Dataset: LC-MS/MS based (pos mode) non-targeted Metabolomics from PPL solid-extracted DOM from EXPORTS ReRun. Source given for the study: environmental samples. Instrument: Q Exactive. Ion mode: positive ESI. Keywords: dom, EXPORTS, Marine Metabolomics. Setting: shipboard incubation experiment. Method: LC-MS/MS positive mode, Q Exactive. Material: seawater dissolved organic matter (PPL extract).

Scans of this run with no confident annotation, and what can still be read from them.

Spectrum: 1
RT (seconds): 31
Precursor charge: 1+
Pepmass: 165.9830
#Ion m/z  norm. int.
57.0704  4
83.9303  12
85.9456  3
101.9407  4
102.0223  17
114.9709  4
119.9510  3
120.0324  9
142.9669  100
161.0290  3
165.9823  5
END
Reads as inorganic or metal-containing ion. Estimated probability 0.80.

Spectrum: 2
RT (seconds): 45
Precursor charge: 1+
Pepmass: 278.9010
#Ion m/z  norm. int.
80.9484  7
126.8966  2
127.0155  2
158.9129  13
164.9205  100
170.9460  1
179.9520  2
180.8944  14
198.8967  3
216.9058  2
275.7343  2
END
Reads as inorganic or metal-containing ion. Estimated probability 0.80.

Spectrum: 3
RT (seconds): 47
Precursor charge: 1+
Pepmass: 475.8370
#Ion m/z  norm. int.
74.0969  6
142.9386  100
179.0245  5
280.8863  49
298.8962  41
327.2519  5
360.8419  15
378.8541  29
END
Reads as inorganic or metal-containing ion. Estimated probability 0.80.

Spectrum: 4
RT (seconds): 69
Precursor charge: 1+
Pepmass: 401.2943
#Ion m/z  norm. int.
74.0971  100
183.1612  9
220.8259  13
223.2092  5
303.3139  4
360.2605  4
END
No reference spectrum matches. Formula candidates: C28H37N2+ 0.11. By mass alone: 74.0971 C4H12N+.

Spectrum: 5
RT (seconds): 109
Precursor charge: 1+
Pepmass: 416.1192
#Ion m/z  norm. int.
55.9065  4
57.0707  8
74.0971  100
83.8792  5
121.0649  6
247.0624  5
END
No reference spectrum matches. Formula candidates: C17H22NO11+ 0.47. By mass alone: 121.0649 C8H9O+, 74.0971 C4H12N+.

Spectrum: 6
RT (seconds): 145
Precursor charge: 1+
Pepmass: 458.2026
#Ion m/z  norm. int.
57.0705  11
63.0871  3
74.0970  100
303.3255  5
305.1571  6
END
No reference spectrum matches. Formula candidates: C22H36NO5S2+ 0.60. Top candidate: [M+H]+ of C22H35NO5S2. Under C22H36NO5S2+: fragments: 305.1571 C18H25O2S+, 74.0970 C4H12N+, 57.0705 C4H9+.

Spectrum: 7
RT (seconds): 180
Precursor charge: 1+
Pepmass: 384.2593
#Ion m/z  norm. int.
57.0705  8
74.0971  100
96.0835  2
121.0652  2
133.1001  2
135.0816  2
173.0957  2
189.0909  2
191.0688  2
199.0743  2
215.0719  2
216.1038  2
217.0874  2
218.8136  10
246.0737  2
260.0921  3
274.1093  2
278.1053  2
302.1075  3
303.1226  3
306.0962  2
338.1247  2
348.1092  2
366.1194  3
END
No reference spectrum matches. Formula candidates: C17H38NO8+ 0.11. By mass alone: 74.0971 C4H12N+, 57.0705 C4H9+.

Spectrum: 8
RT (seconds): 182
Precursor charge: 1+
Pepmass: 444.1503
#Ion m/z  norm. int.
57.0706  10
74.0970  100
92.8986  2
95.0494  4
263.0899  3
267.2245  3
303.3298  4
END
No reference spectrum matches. Formula candidates: C19H26NO11+ 0.51. By mass alone: 74.0970 C4H12N+.
